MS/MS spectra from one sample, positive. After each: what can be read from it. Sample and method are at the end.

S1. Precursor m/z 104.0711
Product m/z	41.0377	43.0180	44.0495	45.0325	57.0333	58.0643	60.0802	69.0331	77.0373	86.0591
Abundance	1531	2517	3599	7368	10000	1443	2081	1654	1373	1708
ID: Likely 3-aminoisobutanoic acid, CC(CN)C(=O)O or a close isomer (C4H9NO2, [M+H]+). Likely class: Carboxylic acids and derivatives. (p = 0.77). Observed at 16.0 min.
Fragment ions: 86.0591 C4H8NO+ loss of H2O; 69.0331 C4H5O+ loss of H2O + NH3; 60.0802 C3H10N+ loss of CO2; 58.0643 C3H8N+ loss of CH2O2; 57.0333 C3H5O+ loss of CH5NO; 45.0325 C2H5O+ loss of C2H5NO; 44.0495 C2H6N+ loss of C2H4O2; 43.0180 C2H3O+ loss of C2H7NO; 41.0377 C3H5+ loss of CH5NO2
Possible structures for C4H9NO2 [M+H]+ (probability): 3-aminoisobutanoic acid, CC(CN)C(=O)O: 45%; other: 55%

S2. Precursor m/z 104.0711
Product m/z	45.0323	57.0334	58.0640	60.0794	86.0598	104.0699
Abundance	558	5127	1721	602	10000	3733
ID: Likely 3-aminoisobutanoic acid, CC(CN)C(=O)O (C4H9NO2, [M+H]+). A better scan would help confirm this. (p = 0.80). Observed at 16.1 min.
Fragment ions: 104.0699 precursor; 86.0598 C4H8NO+ loss of H2O; 58.0640 C3H8N+ loss of CH2O2; 57.0334 C3H5O+ loss of CH5NO
Possible structures for C4H9NO2 [M+H]+ (probability): 3-aminoisobutanoic acid, CC(CN)C(=O)O: 80%; other: 20%

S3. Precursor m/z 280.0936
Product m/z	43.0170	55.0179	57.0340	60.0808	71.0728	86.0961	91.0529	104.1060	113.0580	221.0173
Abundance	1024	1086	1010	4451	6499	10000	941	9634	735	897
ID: Tentatively Glycero-3-phosphocholine, C[N+](C)(C)CCOP(=O)([O-])OCC(O)CO (C8H20NO6P, [M+Na]+). Likely class: Glycerophospholipids. (p = 0.59). Observed at 16.2 min.
Fragment ions: 221.0173 C5H11NaO6P+ loss of C3H9N; 113.0580 C4H10NaO2+ loss of C4H10NO4P; 104.1060 C5H14NO+ loss of C3H6NaO5P; 86.0961 C5H12N+ loss of C3H8NaO6P; 60.0808 C3H10N+; 57.0340 C3H5O+; 55.0179 C3H3O+; 43.0170 C2H3O+
Possible structures for C8H20NO6P [M+Na]+ (probability): Glycero-3-phosphocholine, C[N+](C)(C)CCOP(=O)([O-])OCC(O)CO: 59%; beta-glycerylphosphocholine, C[N+](C)(C)CCOP(=O)([O-])OC(CO)CO: 4%; other: 37%

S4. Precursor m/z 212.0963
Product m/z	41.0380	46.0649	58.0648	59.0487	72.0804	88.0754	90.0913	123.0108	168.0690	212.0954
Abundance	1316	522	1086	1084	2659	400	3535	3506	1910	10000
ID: The ion is C7H18NO4S+. Likely class: Organic sulfonic acids and derivatives. (p = 1.00). Observed at 16.2 min.
Fragment ions: 212.0954 precursor; 168.0690 C5H14NO3S+ loss of C2H4O; 123.0108 C3H7O3S+ loss of C4H11NO; 90.0913 C4H12NO+ loss of C3H6O3S; 88.0754 C4H10NO+ loss of C3H8O3S; 72.0804 C4H10N+ loss of C3H8O4S; 59.0487 C3H7O+ loss of C4H11NO3S; 58.0648 C3H8N+ loss of C4H10O4S; 46.0649 C2H8N+ loss of C5H10O4S; 41.0380 C3H5+ loss of C4H13NO4S
Possible structures for C7H17NO4S [M+H]+ (probability): C[N+](C)(CCO)CCCS(=O)(=O)[O-]: 30%; other: 70%

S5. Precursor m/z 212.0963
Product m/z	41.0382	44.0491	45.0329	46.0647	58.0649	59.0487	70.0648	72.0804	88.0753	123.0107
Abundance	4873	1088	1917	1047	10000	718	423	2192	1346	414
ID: Likely C[N+](C)(CCO)CCCS(=O)(=O)[O-] (C7H18NO4S, [M]+). Likely class: Organic sulfonic acids and derivatives. (p = 0.81). Observed at 16.2 min.
Fragment ions: 123.0107 C3H7O3S+ loss of C4H11NO; 88.0753 C4H10NO+ loss of C3H8O3S; 72.0804 C4H10N+ loss of C3H8O4S; 70.0648 C4H8N+ loss of C3H10O4S; 59.0487 C3H7O+ loss of C4H11NO3S; 58.0649 C3H8N+ dimethyliminium; 46.0647 C2H8N+ loss of C5H10O4S; 45.0329 C2H5O+ loss of C5H13NO3S; 44.0491 C2H6N+ loss of C5H12O4S; 41.0382 C3H5+ loss of C4H13NO4S
Possible structures for C7H17NO4S [M]+ (probability): C[N+](C)(CCO)CCCS(=O)(=O)[O-]: 81%; other: 19%

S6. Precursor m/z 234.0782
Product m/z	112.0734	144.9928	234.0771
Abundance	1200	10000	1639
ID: C7H17NNaO4S+; most likely C7H17NO4S as [M+Na]+. No structure assigned. (p = 0.86). Observed at 16.3 min.
Fragment ions: 234.0771 precursor; 144.9928 C3H6NaO3S+ loss of C4H11NO; 112.0734 C4H11NNaO+ loss of C3H6O3S
Possible structures for C7H17NO4S [M+Na]+ (probability): C[N+](C)(CCO)CCCS(=O)(=O)[O-]: 50%; other: 50%

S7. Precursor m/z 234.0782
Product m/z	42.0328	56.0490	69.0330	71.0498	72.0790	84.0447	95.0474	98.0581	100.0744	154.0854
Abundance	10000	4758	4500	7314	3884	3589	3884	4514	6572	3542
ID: C7H17NNaO4S+; most likely C7H17NO4S as [M+Na]+. No structure assigned. A better scan would help confirm this. (p = 0.84). Observed at 16.3 min.
Fragment ions: 98.0581 C3H9NNaO+ loss of C4H8O3S; 95.0474 C4H8NaO+ loss of C3H9NO3S; 84.0447 C4H6NO+ loss of C3H11NaO3S; 71.0498 C4H7O+ loss of C3H10NNaO3S; 69.0330 C4H5O+ loss of C3H12NNaO3S; 56.0490 C3H6N+ loss of C4H11NaO4S; 42.0328 C2H4N+ loss of C5H13NaO4S
Possible structures for C7H17NO4S [M+Na]+ (probability): C[N+](C)(CCO)CCCS(=O)(=O)[O-]: 43%; other: 57%

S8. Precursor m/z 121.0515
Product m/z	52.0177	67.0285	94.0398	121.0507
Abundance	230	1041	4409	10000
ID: Likely Purine, c1ncc2nc[nH]c2n1 (C5H4N4, [M+H]+). (p = 0.86). Observed at 16.4 min.
Fragment ions: 121.0507 precursor; 94.0398 C4H4N3+ loss of HCN; 67.0285 C3H3N2+ loss of C2H2N2; 52.0177 C3H2N+ loss of C2H3N3
Possible structures for C5H4N4 [M+H]+ (probability): Purine, c1ncc2nc[nH]c2n1: 86%; other: 14%

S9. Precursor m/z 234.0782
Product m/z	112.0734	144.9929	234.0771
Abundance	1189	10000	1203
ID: C7H17NNaO4S+; most likely C7H17NO4S as [M+Na]+. No structure assigned. Likely class: Organic sulfonic acids and derivatives. (p = 0.87). Observed at 16.4 min.
Fragment ions: 234.0771 precursor; 144.9929 C3H6NaO3S+ loss of C4H11NO; 112.0734 C4H11NNaO+ loss of C3H6O3S
Possible structures for C7H17NO4S [M+Na]+ (probability): C[N+](C)(CCO)CCCS(=O)(=O)[O-]: 51%; other: 49%

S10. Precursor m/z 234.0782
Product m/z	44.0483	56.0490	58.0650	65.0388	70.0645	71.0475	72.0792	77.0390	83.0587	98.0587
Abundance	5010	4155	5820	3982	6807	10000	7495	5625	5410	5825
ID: C7H17NNaO4S+; most likely C7H17NO4S as [M+Na]+. No structure assigned. Likely class: Organic sulfonic acids and derivatives. A better scan would help confirm this. (p = 0.92). Observed at 16.4 min.
Fragment ions: 77.0390 C6H5+ loss of CH12NNaO4S; 70.0645 C4H8N+ loss of C3H9NaO4S; 65.0388 C5H5+ loss of C2H12NNaO4S; 58.0650 C3H8N+ loss of C4H9NaO4S; 56.0490 C3H6N+ loss of C4H11NaO4S
Possible structures for C7H17NO4S [M+Na]+ (probability): C[N+](C)(CCO)CCCS(=O)(=O)[O-]: 48%; other: 52%

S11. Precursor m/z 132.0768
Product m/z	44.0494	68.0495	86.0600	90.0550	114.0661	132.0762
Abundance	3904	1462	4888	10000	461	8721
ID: Likely Creatine, CN(CC(=O)O)C(=N)N (C4H9N3O2, [M+H]+). Likely class: Carboxylic acids and derivatives. (p = 0.86). Observed at 16.4 min.
Fragment ions: 132.0762 precursor; 114.0661 C4H8N3O+ loss of H2O; 90.0550 C3H8NO2+ loss of CH2N2; 44.0494 C2H6N+ loss of C2H4N2O2
Possible structures for C4H9N3O2 [M+H]+ (probability): Creatine, CN(CC(=O)O)C(=N)N: 86%; other: 14%

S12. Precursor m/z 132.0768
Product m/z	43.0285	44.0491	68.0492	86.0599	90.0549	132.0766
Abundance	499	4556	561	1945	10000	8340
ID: Likely Creatine, CN(CC(=O)O)C(=N)N (C4H9N3O2, [M+H]+). (p = 0.84). Observed at 16.5 min.
Fragment ions: 132.0766 precursor; 90.0549 C3H8NO2+ loss of CH2N2; 44.0491 C2H6N+ loss of C2H4N2O2
Possible structures for C4H9N3O2 [M+H]+ (probability): Creatine, CN(CC(=O)O)C(=N)N: 84%; other: 16%

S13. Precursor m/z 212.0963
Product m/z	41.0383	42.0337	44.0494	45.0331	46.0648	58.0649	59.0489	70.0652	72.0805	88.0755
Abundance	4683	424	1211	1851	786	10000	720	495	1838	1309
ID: Likely C[N+](C)(CCO)CCCS(=O)(=O)[O-] (C7H18NO4S, [M]+). (p = 0.81). Observed at 16.7 min.
Fragment ions: 88.0755 C4H10NO+ loss of C3H8O3S; 72.0805 C4H10N+ loss of C3H8O4S; 70.0652 C4H8N+ loss of C3H10O4S; 59.0489 C3H7O+ loss of C4H11NO3S; 58.0649 C3H8N+ dimethyliminium; 46.0648 C2H8N+ loss of C5H10O4S; 45.0331 C2H5O+ loss of C5H13NO3S; 44.0494 C2H6N+ loss of C5H12O4S; 42.0337 C2H4N+ loss of C5H14O4S; 41.0383 C3H5+ loss of C4H13NO4S
Possible structures for C7H17NO4S [M]+ (probability): C[N+](C)(CCO)CCCS(=O)(=O)[O-]: 81%; other: 19%

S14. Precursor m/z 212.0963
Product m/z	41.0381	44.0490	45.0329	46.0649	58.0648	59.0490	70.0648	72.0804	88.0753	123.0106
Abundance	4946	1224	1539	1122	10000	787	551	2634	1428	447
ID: Likely C[N+](C)(CCO)CCCS(=O)(=O)[O-] (C7H18NO4S, [M]+). Likely class: Organic sulfonic acids and derivatives. (p = 0.81). Observed at 16.8 min.
Fragment ions: 123.0106 C3H7O3S+ loss of C4H11NO; 88.0753 C4H10NO+ loss of C3H8O3S; 72.0804 C4H10N+ loss of C3H8O4S; 70.0648 C4H8N+ loss of C3H10O4S; 59.0490 C3H7O+ loss of C4H11NO3S; 58.0648 C3H8N+ dimethyliminium; 46.0649 C2H8N+ loss of C5H10O4S; 45.0329 C2H5O+ loss of C5H13NO3S; 44.0490 C2H6N+ loss of C5H12O4S; 41.0381 C3H5+ loss of C4H13NO4S
Possible structures for C7H17NO4S [M]+ (probability): C[N+](C)(CCO)CCCS(=O)(=O)[O-]: 81%; other: 19%

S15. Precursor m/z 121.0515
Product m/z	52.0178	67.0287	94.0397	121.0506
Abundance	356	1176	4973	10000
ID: Likely Purine, c1ncc2nc[nH]c2n1 (C5H4N4, [M+H]+). (p = 0.86). Observed at 16.9 min.
Fragment ions: 121.0506 precursor; 94.0397 C4H4N3+ loss of HCN; 67.0287 C3H3N2+ loss of C2H2N2; 52.0178 C3H2N+ loss of C2H3N3
Possible structures for C5H4N4 [M+H]+ (probability): Purine, c1ncc2nc[nH]c2n1: 86%; other: 14%

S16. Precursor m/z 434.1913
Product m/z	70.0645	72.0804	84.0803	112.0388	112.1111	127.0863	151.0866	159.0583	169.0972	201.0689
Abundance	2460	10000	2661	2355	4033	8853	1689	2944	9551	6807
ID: C17H32N5O4S2+; most likely C17H31N5O4S2 as [M+H]+. No structure assigned. (p = 0.84). Observed at 17.1 min.
Fragment ions: 169.0972 C8H13N2O2+; 159.0583 C6H11N2OS+; 151.0866 C8H11N2O+; 127.0863 C6H11N2O+; 112.1111 C7H14N+; 112.0388 C5H6NO2+; 84.0803 C5H10N+; 72.0804 C4H10N+; 70.0645 C4H8N+

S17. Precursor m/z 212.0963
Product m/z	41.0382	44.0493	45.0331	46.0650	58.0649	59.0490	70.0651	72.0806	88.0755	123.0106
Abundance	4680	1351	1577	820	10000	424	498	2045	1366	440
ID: Likely C[N+](C)(CCO)CCCS(=O)(=O)[O-] (C7H18NO4S, [M]+). Likely class: Organic sulfonic acids and derivatives. (p = 0.81). Observed at 17.2 min.
Fragment ions: 123.0106 C3H7O3S+ loss of C4H11NO; 88.0755 C4H10NO+ loss of C3H8O3S; 72.0806 C4H10N+ loss of C3H8O4S; 70.0651 C4H8N+ loss of C3H10O4S; 59.0490 C3H7O+ loss of C4H11NO3S; 58.0649 C3H8N+ dimethyliminium; 46.0650 C2H8N+ loss of C5H10O4S; 45.0331 C2H5O+ loss of C5H13NO3S; 44.0493 C2H6N+ loss of C5H12O4S; 41.0382 C3H5+ loss of C4H13NO4S
Possible structures for C7H17NO4S [M]+ (probability): C[N+](C)(CCO)CCCS(=O)(=O)[O-]: 81%; other: 19%

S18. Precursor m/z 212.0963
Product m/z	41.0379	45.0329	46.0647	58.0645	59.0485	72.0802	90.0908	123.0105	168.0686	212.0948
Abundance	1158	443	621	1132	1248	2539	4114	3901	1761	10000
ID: The ion is C7H18NO4S+. Likely class: Organic sulfonic acids and derivatives. (p = 1.00). Observed at 17.3 min.
Fragment ions: 212.0948 precursor; 168.0686 C5H14NO3S+ loss of C2H4O; 123.0105 C3H7O3S+ loss of C4H11NO; 90.0908 C4H12NO+ loss of C3H6O3S; 72.0802 C4H10N+ loss of C3H8O4S; 59.0485 C3H7O+ loss of C4H11NO3S; 58.0645 C3H8N+ loss of C4H10O4S; 46.0647 C2H8N+ loss of C5H10O4S; 45.0329 C2H5O+ loss of C5H13NO3S; 41.0379 C3H5+ loss of C4H13NO4S
Possible structures for C7H17NO4S [M+H]+ (probability): C[N+](C)(CCO)CCCS(=O)(=O)[O-]: 30%; other: 70%

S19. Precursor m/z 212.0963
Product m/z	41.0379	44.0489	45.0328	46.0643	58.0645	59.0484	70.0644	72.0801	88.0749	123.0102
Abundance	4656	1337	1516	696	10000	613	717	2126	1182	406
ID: Likely C[N+](C)(CCO)CCCS(=O)(=O)[O-] (C7H18NO4S, [M]+). Likely class: Organic sulfonic acids and derivatives. (p = 0.81). Observed at 17.3 min.
Fragment ions: 123.0102 C3H7O3S+ loss of C4H11NO; 88.0749 C4H10NO+ loss of C3H8O3S; 72.0801 C4H10N+ loss of C3H8O4S; 70.0644 C4H8N+ loss of C3H10O4S; 59.0484 C3H7O+ loss of C4H11NO3S; 58.0645 C3H8N+ dimethyliminium; 46.0643 C2H8N+ loss of C5H10O4S; 45.0328 C2H5O+ loss of C5H13NO3S; 44.0489 C2H6N+ loss of C5H12O4S; 41.0379 C3H5+ loss of C4H13NO4S
Possible structures for C7H17NO4S [M]+ (probability): C[N+](C)(CCO)CCCS(=O)(=O)[O-]: 81%; other: 19%

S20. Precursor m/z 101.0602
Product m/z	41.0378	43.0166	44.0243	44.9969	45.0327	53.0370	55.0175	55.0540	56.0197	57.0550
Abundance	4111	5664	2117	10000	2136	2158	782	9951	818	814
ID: C5H9O2+; most likely C5H8O2 as [M+H]+. No structure assigned. A better scan would help confirm this. (p = 0.92). Observed at 17.3 min.
Fragment ions: 55.0540 C4H7+ loss of CH2O2; 55.0175 C3H3O+ loss of C2H6O; 45.0327 C2H5O+ loss of C3H4O; 44.9969 CHO2+ loss of C4H8; 41.0378 C3H5+ loss of C2H4O2
Possible structures for C5H8O2 [M+H]+ (probability): 5-valerolactone, O=C1CCCCO1: 40%; Gamma-Valerolactone, CC1CCC(=O)O1: 4%; other: 56%

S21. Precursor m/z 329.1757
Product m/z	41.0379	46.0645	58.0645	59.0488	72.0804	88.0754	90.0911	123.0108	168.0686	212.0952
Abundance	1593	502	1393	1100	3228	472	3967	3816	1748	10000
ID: Small ions: 90.0911 C4H12NO+, 72.0804 C4H10N+, 59.0488 C3H7O+, 58.0645 C3H8N+. Observed at 17.4 min.

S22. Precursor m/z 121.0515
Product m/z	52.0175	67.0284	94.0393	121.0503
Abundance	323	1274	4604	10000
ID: Likely Purine, c1ncc2nc[nH]c2n1 (C5H4N4, [M+H]+). (p = 0.86). Observed at 17.4 min.
Fragment ions: 121.0503 precursor; 94.0393 C4H4N3+ loss of HCN; 67.0284 C3H3N2+ loss of C2H2N2; 52.0175 C3H2N+ loss of C2H3N3
Possible structures for C5H4N4 [M+H]+ (probability): Purine, c1ncc2nc[nH]c2n1: 86%; other: 14%

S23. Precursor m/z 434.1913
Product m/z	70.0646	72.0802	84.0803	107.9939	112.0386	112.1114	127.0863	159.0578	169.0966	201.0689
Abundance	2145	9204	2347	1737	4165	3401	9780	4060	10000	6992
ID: C17H32N5O4S2+; most likely C17H31N5O4S2 as [M+H]+. No structure assigned. Likely class: Carboxylic acids and derivatives. (p = 0.84). Observed at 17.5 min.
Fragment ions: 169.0966 C8H13N2O2+; 159.0578 C6H11N2OS+; 127.0863 C6H11N2O+; 112.1114 C7H14N+; 112.0386 C5H6NO2+; 107.9939 C2H6NS2+; 84.0803 C5H10N+; 72.0802 C4H10N+; 70.0646 C4H8N+

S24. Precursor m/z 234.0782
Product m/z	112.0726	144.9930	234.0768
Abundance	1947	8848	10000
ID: C7H17NNaO4S+; most likely C7H17NO4S as [M+Na]+. No structure assigned. Likely class: Organic sulfonic acids and derivatives. (p = 0.87). Observed at 17.6 min.
Fragment ions: 234.0768 precursor; 144.9930 C3H6NaO3S+ loss of C4H11NO; 112.0726 C4H11NNaO+ loss of C3H6O3S
Possible structures for C7H17NO4S [M+Na]+ (probability): C[N+](C)(CCO)CCCS(=O)(=O)[O-]: 50%; other: 50%

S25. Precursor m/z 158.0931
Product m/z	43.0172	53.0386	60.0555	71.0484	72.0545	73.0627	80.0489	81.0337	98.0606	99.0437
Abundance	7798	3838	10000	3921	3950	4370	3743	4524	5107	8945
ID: C6H12N3O2+; most likely C6H11N3O2 as [M+H]+. No structure assigned. (p = 0.89). Observed at 17.6 min.
Fragment ions: 99.0437 C5H7O2+ loss of CH5N3; 98.0606 C5H8NO+ loss of CH4N2O; 81.0337 C5H5O+ loss of CH7N3O; 80.0489 C5H6N+ loss of CH6N2O2; 71.0484 C4H7O+ loss of C2H5N3O; 53.0386 C4H5+ loss of C2H7N3O2; 43.0172 C2H3O+ loss of C4H9N3O
Possible structures for C6H11N3O2 [M+H]+ (probability): C=C(CCN=C(N)N)C(=O)O (in silico): 13%; 2-(2-acetyl-2-hydroxycyclopropyl)guanidine, CC(=O)C1(O)CC1N=C(N)N: 4%; other: 83%

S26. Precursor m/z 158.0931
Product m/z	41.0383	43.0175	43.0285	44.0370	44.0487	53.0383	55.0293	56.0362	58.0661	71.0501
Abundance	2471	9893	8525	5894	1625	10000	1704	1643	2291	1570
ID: C6H12N3O2+; most likely C6H11N3O2 as [M+H]+. No structure assigned. (p = 0.88). Observed at 17.7 min.
Fragment ions: 55.0293 C2H3N2+ loss of C4H9NO2; 53.0383 C4H5+ loss of C2H7N3O2; 44.0487 C2H6N+ loss of C4H6N2O2; 43.0175 C2H3O+ loss of C4H9N3O; 41.0383 C3H5+ loss of C3H7N3O2
Possible structures for C6H11N3O2 [M+H]+ (probability): C=C(CCN=C(N)N)C(=O)O (in silico): 9%; NC(N)=NCC=CCC(=O)O (in silico): 6%; other: 85%

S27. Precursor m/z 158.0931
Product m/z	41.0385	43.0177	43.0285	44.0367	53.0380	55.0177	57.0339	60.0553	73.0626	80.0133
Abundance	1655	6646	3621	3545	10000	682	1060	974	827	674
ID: C6H12N3O2+; most likely C6H11N3O2 as [M+H]+. No structure assigned. (p = 0.88). Observed at 17.7 min.
Fragment ions: 80.0133 C4H2NO+ loss of C2H10N2O; 57.0339 C3H5O+ loss of C3H7N3O; 55.0177 C3H3O+ loss of C3H9N3O; 53.0380 C4H5+ loss of C2H7N3O2; 43.0177 C2H3O+ loss of C4H9N3O; 41.0385 C3H5+ loss of C3H7N3O2
Possible structures for C6H11N3O2 [M+H]+ (probability): C=C(CCN=C(N)N)C(=O)O (in silico): 9%; NC(N)=NCC=CCC(=O)O (in silico): 6%; other: 85%

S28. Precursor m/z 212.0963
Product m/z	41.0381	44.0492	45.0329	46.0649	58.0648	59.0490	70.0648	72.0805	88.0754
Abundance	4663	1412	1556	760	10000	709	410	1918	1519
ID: Likely C[N+](C)(CCO)CCCS(=O)(=O)[O-] (C7H18NO4S, [M]+). Likely class: Organic sulfonic acids and derivatives. (p = 0.81). Observed at 17.8 min.
Fragment ions: 88.0754 C4H10NO+ loss of C3H8O3S; 72.0805 C4H10N+ loss of C3H8O4S; 70.0648 C4H8N+ loss of C3H10O4S; 59.0490 C3H7O+ loss of C4H11NO3S; 58.0648 C3H8N+ dimethyliminium; 46.0649 C2H8N+ loss of C5H10O4S; 45.0329 C2H5O+ loss of C5H13NO3S; 44.0492 C2H6N+ loss of C5H12O4S; 41.0381 C3H5+ loss of C4H13NO4S
Possible structures for C7H17NO4S [M]+ (probability): C[N+](C)(CCO)CCCS(=O)(=O)[O-]: 81%; other: 19%

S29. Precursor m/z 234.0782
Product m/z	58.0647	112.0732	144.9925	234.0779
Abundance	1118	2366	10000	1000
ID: C7H17NNaO4S+; most likely C7H17NO4S as [M+Na]+. No structure assigned. Likely class: Organic sulfonic acids and derivatives. (p = 0.84). Observed at 18.1 min.
Fragment ions: 234.0779 precursor; 144.9925 C3H6NaO3S+ loss of C4H11NO; 112.0732 C4H11NNaO+ loss of C3H6O3S; 58.0647 C3H8N+ loss of C4H9NaO4S
Possible structures for C7H17NO4S [M+Na]+ (probability): C[N+](C)(CCO)CCCS(=O)(=O)[O-]: 49%; other: 51%

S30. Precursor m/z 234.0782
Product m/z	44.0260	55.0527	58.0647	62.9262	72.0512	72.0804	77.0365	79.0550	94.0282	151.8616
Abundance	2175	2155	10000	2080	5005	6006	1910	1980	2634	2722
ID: Tentatively C[N+](C)(CCO)CCCS(=O)(=O)[O-] (C7H17NO4S, [M+Na]+). Likely class: Organic sulfonic acids and derivatives. A better scan would help confirm this. (p = 0.57). Observed at 18.1 min.
Fragment ions: 94.0282 C5H4NO+ loss of C2H13NaO3S; 72.0804 C4H10N+ loss of C3H7NaO4S; 58.0647 C3H8N+ loss of C4H9NaO4S
Possible structures for C7H17NO4S [M+Na]+ (probability): C[N+](C)(CCO)CCCS(=O)(=O)[O-]: 57%; other: 43%

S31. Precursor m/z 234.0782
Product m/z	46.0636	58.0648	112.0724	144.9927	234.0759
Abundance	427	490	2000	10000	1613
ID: C7H17NNaO4S+; most likely C7H17NO4S as [M+Na]+. No structure assigned. Likely class: Organic sulfonic acids and derivatives. (p = 0.84). Observed at 18.1 min.
Fragment ions: 234.0759 precursor; 144.9927 C3H6NaO3S+ loss of C4H11NO; 112.0724 C4H11NNaO+ loss of C3H6O3S; 58.0648 C3H8N+ loss of C4H9NaO4S
Possible structures for C7H17NO4S [M+Na]+ (probability): C[N+](C)(CCO)CCCS(=O)(=O)[O-]: 49%; other: 51%

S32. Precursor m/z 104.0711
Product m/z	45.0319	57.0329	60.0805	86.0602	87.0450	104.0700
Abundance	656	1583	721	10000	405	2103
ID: [M+H]+ of C4H9NO2; a weak lead is 3-aminoisobutanoic acid, CC(CN)C(=O)O or something close to it. (p = 0.68). Observed at 18.2 min.
Fragment ions: 104.0700 precursor; 86.0602 C4H8NO+ loss of H2O; 60.0805 C3H10N+ loss of CO2; 57.0329 C3H5O+ loss of CH5NO
Possible structures for C4H9NO2 [M+H]+ (probability): 3-aminoisobutanoic acid, CC(CN)C(=O)O: 39%; other: 61%

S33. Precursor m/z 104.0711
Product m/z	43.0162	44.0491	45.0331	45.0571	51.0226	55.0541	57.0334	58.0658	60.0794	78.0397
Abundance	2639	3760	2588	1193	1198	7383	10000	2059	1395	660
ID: Likely 3-aminoisobutanoic acid, CC(CN)C(=O)O or a close isomer (C4H9NO2, [M+H]+). Likely class: Carboxylic acids and derivatives. (p = 0.77). Observed at 18.2 min.
Fragment ions: 58.0658 C3H8N+ loss of CH2O2; 57.0334 C3H5O+ loss of CH5NO; 51.0226 C4H3+ loss of 2 H2O + NH3; 45.0331 C2H5O+ loss of C2H5NO; 44.0491 C2H6N+ loss of C2H4O2
Possible structures for C4H9NO2 [M+H]+ (probability): 3-aminoisobutanoic acid, CC(CN)C(=O)O: 45%; other: 55%

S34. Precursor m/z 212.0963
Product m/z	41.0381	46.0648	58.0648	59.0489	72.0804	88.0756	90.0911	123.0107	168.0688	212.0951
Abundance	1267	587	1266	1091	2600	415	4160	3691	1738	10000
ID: The ion is C7H18NO4S+. Likely class: Organic sulfonic acids and derivatives. (p = 1.00). Observed at 18.3 min.
Fragment ions: 212.0951 precursor; 168.0688 C5H14NO3S+ loss of C2H4O; 123.0107 C3H7O3S+ loss of C4H11NO; 90.0911 C4H12NO+ loss of C3H6O3S; 88.0756 C4H10NO+ loss of C3H8O3S; 72.0804 C4H10N+ loss of C3H8O4S; 59.0489 C3H7O+ loss of C4H11NO3S; 58.0648 C3H8N+ loss of C4H10O4S; 46.0648 C2H8N+ loss of C5H10O4S; 41.0381 C3H5+ loss of C4H13NO4S
Possible structures for C7H17NO4S [M+H]+ (probability): C[N+](C)(CCO)CCCS(=O)(=O)[O-]: 30%; other: 70%

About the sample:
Species: Mus musculus
MS platform: Agilent 6545 series quadrupole
Mouse group: B
Treatment: naive, no treatment
Time: day 0
Material: feces
Strain: C57BL/6
Dataset: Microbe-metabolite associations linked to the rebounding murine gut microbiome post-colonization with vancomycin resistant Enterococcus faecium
